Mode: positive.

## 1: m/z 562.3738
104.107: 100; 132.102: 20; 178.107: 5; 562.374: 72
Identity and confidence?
[M+H]+ of C32H51NO7; a weak lead is LDGCC 22:6, CCC=CCC=CCC=CCC=CCC=CCC=CCCC(=O)OCC(O)COC(OCC[N+](C)(C)C)C(=O)[O-] or something close to it. Class: Glycerolipids. RT 615 s.
Chance of each structure for C32H51NO7 [M+H]+: LDGCC 22:6, CCC=CCC=CCC=CCC=CCC=CCC=CCCC(=O)OCC(O)COC(OCC[N+](C)(C)C)C(=O)[O-], p=0.67; CCC=CCC=CCC=CCC=CCC=CCC=CCCC(=O)OC(CO)COC(OCC[N+](C)(C)C)C(=O)[O-] (in silico), p=0.03; none of these, p=0.30
Assigned peaks: 104.107 C5H14NO+; 132.102 C6H14NO2+; 178.107 C7H16NO4+; 562.374 C32H52NO7+ (precursor)

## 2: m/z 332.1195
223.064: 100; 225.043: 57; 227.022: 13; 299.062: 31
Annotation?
Reads as siloxane background ion. RT 616 s.

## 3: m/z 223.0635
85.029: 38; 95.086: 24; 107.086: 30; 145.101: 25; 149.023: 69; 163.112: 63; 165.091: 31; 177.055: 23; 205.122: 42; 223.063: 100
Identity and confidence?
By mass alone: 107.086 C8H11+, 95.086 C7H11+, 85.029 C4H5O2+. RT 616 s.

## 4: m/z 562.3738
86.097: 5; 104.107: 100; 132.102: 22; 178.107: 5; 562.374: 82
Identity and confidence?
[M+H]+ of C32H51NO7; a weak lead is LDGCC 22:6, CCC=CCC=CCC=CCC=CCC=CCC=CCCC(=O)OCC(O)COC(OCC[N+](C)(C)C)C(=O)[O-] or something close to it. RT 620 s.
Chance of each structure for C32H51NO7 [M+H]+: LDGCC 22:6, CCC=CCC=CCC=CCC=CCC=CCC=CCCC(=O)OCC(O)COC(OCC[N+](C)(C)C)C(=O)[O-], p=0.67; CCC=CCC=CCC=CCC=CCC=CCC=CCCC(=O)OC(CO)COC(OCC[N+](C)(C)C)C(=O)[O-] (in silico), p=0.03; none of these, p=0.30
Assigned peaks: 86.097 C5H12N+; 104.107 C5H14NO+; 132.102 C6H14NO2+; 178.107 C7H16NO4+; 562.374 C32H52NO7+ (precursor)

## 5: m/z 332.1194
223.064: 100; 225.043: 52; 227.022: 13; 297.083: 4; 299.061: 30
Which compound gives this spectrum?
Reads as siloxane background ion. RT 621 s.

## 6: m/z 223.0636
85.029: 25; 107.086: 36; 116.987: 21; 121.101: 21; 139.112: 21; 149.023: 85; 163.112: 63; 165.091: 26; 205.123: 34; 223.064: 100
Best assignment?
By mass alone: 107.086 C8H11+, 85.029 C4H5O2+. RT 621 s.

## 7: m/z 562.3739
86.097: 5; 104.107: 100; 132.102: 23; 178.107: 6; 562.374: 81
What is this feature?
[M+H]+ of C32H51NO7; a weak lead is LDGCC 22:6, CCC=CCC=CCC=CCC=CCC=CCC=CCCC(=O)OCC(O)COC(OCC[N+](C)(C)C)C(=O)[O-] or something close to it. RT 626 s.
Chance of each structure for C32H51NO7 [M+H]+: LDGCC 22:6, CCC=CCC=CCC=CCC=CCC=CCC=CCCC(=O)OCC(O)COC(OCC[N+](C)(C)C)C(=O)[O-], p=0.66; CCC=CCC=CCC=CCC=CCC=CCC=CCCC(=O)OC(CO)COC(OCC[N+](C)(C)C)C(=O)[O-] (in silico), p=0.03; none of these, p=0.31
Assigned peaks: 86.097 C5H12N+; 104.107 C5H14NO+; 132.102 C6H14NO2+; 178.107 C7H16NO4+; 562.374 C32H52NO7+ (precursor)

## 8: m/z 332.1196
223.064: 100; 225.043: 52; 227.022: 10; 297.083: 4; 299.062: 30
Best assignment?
Reads as siloxane background ion. RT 626 s.

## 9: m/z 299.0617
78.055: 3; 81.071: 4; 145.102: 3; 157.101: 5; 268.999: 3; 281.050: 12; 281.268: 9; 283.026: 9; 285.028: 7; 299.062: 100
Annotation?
By mass alone: 81.071 C6H9+, 78.055 C2H8NO2+. RT 627 s.

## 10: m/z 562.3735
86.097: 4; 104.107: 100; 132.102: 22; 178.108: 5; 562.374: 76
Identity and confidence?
[M+H]+ of C32H51NO7; a weak lead is LDGCC 22:6, CCC=CCC=CCC=CCC=CCC=CCC=CCCC(=O)OCC(O)COC(OCC[N+](C)(C)C)C(=O)[O-] or something close to it. RT 631 s.
Chance of each structure for C32H51NO7 [M+H]+: LDGCC 22:6, CCC=CCC=CCC=CCC=CCC=CCC=CCCC(=O)OCC(O)COC(OCC[N+](C)(C)C)C(=O)[O-], p=0.67; CCC=CCC=CCC=CCC=CCC=CCC=CCCC(=O)OC(CO)COC(OCC[N+](C)(C)C)C(=O)[O-] (in silico), p=0.03; none of these, p=0.30
Assigned peaks: 86.097 C5H12N+; 104.107 C5H14NO+; 132.102 C6H14NO2+; 178.108 C7H16NO4+; 562.374 C32H52NO7+ (precursor)

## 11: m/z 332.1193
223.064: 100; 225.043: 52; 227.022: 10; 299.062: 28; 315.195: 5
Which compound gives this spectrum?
Reads as siloxane background ion. RT 632 s.

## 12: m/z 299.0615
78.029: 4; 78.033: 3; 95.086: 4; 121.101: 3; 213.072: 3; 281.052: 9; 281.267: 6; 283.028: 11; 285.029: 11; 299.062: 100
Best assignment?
Losses from the precursor: H2O to 281.052. By mass alone: 95.086 C7H11+. RT 633 s.

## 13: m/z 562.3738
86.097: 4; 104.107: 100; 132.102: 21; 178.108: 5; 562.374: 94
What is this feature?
[M+H]+ of C32H51NO7; a weak lead is LDGCC 22:6, CCC=CCC=CCC=CCC=CCC=CCC=CCCC(=O)OCC(O)COC(OCC[N+](C)(C)C)C(=O)[O-] or something close to it. RT 636 s.
Chance of each structure for C32H51NO7 [M+H]+: LDGCC 22:6, CCC=CCC=CCC=CCC=CCC=CCC=CCCC(=O)OCC(O)COC(OCC[N+](C)(C)C)C(=O)[O-], p=0.67; CCC=CCC=CCC=CCC=CCC=CCC=CCCC(=O)OC(CO)COC(OCC[N+](C)(C)C)C(=O)[O-] (in silico), p=0.03; none of these, p=0.30
Assigned peaks: 86.097 C5H12N+; 104.107 C5H14NO+; 132.102 C6H14NO2+; 178.108 C7H16NO4+; 562.374 C32H52NO7+ (precursor)

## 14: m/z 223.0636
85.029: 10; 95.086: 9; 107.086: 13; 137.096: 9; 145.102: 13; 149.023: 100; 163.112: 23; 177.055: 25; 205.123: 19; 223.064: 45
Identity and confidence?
By mass alone: 107.086 C8H11+, 95.086 C7H11+, 85.029 C4H5O2+. RT 637 s.

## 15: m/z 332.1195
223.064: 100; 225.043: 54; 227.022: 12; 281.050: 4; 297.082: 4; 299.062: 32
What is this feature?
Reads as siloxane background ion. RT 637 s.

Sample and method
Source given for the study: environmental samples
MS platform: Q Exactive
Preparation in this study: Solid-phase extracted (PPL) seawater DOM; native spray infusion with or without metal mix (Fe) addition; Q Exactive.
Sample: treatment: no metal added; material: surface seawater DOM (PPL extract); method: native electrospray, Q Exactive; setting: California Current Ecosystem surface seawater
Title: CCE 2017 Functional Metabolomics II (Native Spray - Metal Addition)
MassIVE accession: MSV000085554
